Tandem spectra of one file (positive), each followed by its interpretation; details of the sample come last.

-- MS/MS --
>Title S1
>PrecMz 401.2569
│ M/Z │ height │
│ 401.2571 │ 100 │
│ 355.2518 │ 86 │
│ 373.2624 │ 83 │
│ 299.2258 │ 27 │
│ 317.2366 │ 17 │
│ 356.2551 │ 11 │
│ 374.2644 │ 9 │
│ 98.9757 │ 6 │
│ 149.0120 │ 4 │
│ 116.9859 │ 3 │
Losses from the precursor: CO to 373.2624, CH2O2 to 355.2518. Tentative formulas, best first: C21H38ClN2O3+ 0.08. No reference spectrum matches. Retention time: 24.2 min.

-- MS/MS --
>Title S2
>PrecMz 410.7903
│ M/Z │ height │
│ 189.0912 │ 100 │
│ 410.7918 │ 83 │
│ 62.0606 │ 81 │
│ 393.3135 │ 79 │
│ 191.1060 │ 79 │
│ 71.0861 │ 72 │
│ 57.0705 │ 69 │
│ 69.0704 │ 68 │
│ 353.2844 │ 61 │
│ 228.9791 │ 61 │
Low-mass fragments fit 71.0861 C5H11+, 69.0704 C5H9+, 62.0606 C2H8NO+, 57.0705 C4H9+. Formula: undetermined. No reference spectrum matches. Retention time: 24.2 min.

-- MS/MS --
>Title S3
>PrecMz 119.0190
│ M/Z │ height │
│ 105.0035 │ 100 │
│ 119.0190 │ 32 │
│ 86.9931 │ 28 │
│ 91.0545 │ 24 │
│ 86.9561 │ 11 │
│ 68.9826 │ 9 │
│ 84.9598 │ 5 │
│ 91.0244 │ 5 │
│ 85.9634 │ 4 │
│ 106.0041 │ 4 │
Probably not a sample metabolite as such: magnesium adduct ion, MgC2H7O4+. Retention time: 24.2 min.

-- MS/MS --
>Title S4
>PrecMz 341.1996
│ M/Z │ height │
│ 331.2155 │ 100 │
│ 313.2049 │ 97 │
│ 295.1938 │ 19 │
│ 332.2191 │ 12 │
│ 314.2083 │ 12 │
Losses from the precursor: CO to 313.2049, CH2O2 to 295.1938. Formula: undetermined. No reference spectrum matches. Retention time: 24.2 min.

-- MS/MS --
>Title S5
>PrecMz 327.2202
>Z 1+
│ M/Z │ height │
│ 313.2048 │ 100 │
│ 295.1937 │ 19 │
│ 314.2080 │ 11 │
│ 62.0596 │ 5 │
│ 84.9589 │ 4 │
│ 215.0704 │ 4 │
Losses from the precursor: CH4O to 295.1937. Tentative formulas, best first: C18H32ClN2O+ 0.10. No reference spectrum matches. Retention time: 24.2 min.

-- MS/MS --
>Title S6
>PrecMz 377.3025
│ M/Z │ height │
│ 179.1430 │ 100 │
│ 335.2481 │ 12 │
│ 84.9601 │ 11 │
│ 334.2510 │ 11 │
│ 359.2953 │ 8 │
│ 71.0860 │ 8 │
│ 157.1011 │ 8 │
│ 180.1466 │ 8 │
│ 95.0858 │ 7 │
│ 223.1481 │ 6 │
Low-mass fragments fit 157.1011 C12H13+, 95.0858 C7H11+, 71.0860 C5H11+. Formula: undetermined. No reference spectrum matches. Retention time: 24.2 min.

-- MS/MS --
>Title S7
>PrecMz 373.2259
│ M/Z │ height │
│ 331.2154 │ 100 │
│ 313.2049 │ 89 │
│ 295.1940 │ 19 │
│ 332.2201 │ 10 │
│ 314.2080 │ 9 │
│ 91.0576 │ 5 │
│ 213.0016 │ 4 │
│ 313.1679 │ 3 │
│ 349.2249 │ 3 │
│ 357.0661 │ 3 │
Losses from the precursor: C2H2O to 331.2154, C2H4O2 to 313.2049. Formula: undetermined. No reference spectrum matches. Retention time: 24.2 min.

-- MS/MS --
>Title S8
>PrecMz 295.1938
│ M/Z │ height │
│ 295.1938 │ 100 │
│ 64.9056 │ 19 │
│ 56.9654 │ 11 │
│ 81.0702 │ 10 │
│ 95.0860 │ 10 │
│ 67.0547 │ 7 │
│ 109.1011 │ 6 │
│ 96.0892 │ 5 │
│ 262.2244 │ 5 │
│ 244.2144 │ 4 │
Low-mass fragments fit 109.1011 C8H13+, 95.0860 C7H11+, 81.0702 C6H9+, 67.0547 C5H7+. Formula: undetermined. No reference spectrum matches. Retention time: 24.2 min.

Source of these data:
Source: Pavona decussata
Mass spectrometer: ThermoTM Q-ExactiveTM mass spectrometer
Study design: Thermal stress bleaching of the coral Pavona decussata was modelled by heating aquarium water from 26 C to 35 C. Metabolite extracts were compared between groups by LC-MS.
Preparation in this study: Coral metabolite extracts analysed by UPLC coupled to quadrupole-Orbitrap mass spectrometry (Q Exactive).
Material: coral
Project: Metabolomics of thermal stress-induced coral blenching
